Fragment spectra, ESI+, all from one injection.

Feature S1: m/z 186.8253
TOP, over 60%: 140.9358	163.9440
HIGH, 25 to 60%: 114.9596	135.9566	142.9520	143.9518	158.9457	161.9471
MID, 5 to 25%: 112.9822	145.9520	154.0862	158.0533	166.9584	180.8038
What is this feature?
Reads as inorganic or metal-containing ion. RT = 19.4 min

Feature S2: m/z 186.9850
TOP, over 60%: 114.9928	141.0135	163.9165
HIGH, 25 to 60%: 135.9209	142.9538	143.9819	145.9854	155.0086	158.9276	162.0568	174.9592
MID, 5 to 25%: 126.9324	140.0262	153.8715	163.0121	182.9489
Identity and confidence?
Reads as inorganic or metal-containing ion. RT = 18.8 min

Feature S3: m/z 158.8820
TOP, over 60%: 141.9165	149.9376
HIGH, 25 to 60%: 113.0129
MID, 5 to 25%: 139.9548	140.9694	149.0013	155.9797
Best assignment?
Reads as inorganic or metal-containing ion. RT = 18.7 min

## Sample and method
Organism or sample type: Fungi
Acquired on: amaZon X
Preparation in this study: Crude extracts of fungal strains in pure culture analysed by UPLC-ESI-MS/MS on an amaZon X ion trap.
Sample: method: UPLC-ESI-MS/MS, amaZon X; material: crude extract of pure fungal culture; setting: root endosphere isolate
Title: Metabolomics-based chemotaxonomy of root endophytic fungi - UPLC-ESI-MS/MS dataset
Tags: Endophytes, Fungi
